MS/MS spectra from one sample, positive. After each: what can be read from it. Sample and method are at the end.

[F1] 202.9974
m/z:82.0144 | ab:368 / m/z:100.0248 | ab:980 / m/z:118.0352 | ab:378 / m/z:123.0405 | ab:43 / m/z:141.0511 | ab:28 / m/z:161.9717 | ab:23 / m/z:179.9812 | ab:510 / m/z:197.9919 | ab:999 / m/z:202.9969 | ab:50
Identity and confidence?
Likely magnesium adduct ion: MgC4H7N2O4S+. (p = 0.50). It comes off at 0.8 min.

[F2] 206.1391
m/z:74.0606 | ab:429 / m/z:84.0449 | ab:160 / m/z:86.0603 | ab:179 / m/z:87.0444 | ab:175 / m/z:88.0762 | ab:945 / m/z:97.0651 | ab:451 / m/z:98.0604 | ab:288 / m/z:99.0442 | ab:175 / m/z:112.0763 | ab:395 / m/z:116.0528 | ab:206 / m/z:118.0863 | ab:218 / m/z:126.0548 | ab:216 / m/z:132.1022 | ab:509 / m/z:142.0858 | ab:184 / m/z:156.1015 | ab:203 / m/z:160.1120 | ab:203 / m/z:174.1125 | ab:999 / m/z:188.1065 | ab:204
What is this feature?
C9H20NO4+; most likely C9H19NO4 as [M+H]+. No structure assigned. (p = 0.85). It comes off at 0.8 min.
Fragment ions: 174.1125 = C8H16NO3+ (CH4O lost); 156.1015 = C8H14NO2+ (CH6O2 lost); 142.0858 = C7H12NO2+ (C2H8O2 lost); 132.1022 = C6H14NO2+ (C3H6O2 lost); 126.0548 = C6H8NO2+ (C3H12O2 lost); 118.0863 = C5H12NO2+ (C4H8O2 lost); 112.0763 = C6H10NO+ (C3H10O3 lost); 99.0442 = C5H7O2+; 98.0604 = C5H8NO+; 97.0651 = C6H9O+; 88.0762 = C4H10NO+; 87.0444 = C4H7O2+; 86.0603 = C4H8NO+; 84.0449 = C4H6NO+; 74.0606 = C3H8NO+

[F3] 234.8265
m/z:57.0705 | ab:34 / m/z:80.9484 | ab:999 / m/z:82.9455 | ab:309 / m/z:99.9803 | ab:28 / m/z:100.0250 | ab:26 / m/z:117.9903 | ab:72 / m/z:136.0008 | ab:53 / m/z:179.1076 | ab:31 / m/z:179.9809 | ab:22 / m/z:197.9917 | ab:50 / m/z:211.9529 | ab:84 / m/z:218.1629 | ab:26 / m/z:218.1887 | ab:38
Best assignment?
Reads as inorganic or metal-containing ion. (p = 0.80). It comes off at 0.7 min.

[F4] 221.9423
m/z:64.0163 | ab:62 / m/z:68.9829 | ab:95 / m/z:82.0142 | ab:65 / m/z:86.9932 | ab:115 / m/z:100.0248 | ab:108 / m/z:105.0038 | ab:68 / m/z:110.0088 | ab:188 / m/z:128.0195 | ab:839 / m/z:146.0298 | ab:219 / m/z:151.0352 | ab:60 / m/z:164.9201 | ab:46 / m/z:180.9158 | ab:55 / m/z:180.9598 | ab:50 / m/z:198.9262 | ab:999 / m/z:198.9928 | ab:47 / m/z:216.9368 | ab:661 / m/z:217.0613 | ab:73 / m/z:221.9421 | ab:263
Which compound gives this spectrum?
Reads as metal adduct ion. (p = 0.58). It comes off at 0.7 min.

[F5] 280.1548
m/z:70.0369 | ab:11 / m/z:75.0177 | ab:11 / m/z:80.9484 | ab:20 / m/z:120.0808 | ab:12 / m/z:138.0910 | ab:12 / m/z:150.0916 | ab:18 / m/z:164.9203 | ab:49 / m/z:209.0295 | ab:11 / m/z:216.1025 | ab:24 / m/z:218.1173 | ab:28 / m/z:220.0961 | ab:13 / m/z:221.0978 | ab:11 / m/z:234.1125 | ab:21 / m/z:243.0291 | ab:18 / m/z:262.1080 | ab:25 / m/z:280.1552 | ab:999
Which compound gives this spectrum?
The ion is C15H22NO4+. A better scan would help confirm this. It comes off at 0.9 min.

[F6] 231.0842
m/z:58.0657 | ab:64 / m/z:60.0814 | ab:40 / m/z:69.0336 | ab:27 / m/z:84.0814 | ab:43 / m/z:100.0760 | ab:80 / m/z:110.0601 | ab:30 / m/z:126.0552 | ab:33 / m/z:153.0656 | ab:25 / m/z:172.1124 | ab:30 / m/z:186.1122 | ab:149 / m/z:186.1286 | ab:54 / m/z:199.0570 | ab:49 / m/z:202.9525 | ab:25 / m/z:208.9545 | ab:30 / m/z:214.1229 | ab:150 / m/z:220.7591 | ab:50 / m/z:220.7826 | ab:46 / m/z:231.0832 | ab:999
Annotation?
Small ions: 126.0552 C6H8NO2+, 110.0601 C6H8NO+, 100.0760 C5H10NO+, 84.0814 C5H10N+, 69.0336 C4H5O+, 60.0814 C3H10N+, 58.0657 C3H8N+. Often a marker: 84.0814 (lysine or pipecolate immonium); isomers are possible. It comes off at 0.8 min.

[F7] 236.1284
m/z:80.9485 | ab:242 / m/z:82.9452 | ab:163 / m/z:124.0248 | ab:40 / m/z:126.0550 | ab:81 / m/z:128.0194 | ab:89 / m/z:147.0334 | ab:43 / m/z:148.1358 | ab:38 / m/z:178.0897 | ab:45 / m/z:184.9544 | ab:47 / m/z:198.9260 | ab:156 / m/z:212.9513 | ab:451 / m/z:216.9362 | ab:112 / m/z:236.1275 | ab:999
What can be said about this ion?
The ion is C13H18NO3+. A better scan would help confirm this. It comes off at 0.8 min.

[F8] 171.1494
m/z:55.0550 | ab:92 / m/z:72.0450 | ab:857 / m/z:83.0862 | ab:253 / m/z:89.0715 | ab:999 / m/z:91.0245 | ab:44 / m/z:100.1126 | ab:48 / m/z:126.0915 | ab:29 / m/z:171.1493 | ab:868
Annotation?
C9H19N2O+; most likely C9H18N2O as [M+H]+. No structure assigned. (p = 0.90). It comes off at 0.8 min.
Fragment ions: 171.1493 = C9H19N2O+ (precursor); 100.1126 = C6H14N+ (C3H5NO lost); 89.0715 = C3H9N2O+ (C6H10 lost); 83.0862 = C6H11+ (C3H8N2O lost); 72.0450 = C3H6NO+ (C6H13N lost); 55.0550 = C4H7+
Structure candidates for C9H18N2O [M+H]+, most likely first: 14% 3-Cyclohexyl-1,1-dimethylurea, CN(C)C(=O)NC1CCCCC1; 86% not listed

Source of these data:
Source given for the study: environmental samples
MS platform: Q Exactive HF
Preparation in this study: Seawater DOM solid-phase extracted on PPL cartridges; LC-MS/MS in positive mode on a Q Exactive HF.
Setting: incubation experiment E1
Material: seawater dissolved organic matter
Extract: PPL solid-phase extraction
Method: LC-MS/MS positive mode, Q Exactive HF
Title: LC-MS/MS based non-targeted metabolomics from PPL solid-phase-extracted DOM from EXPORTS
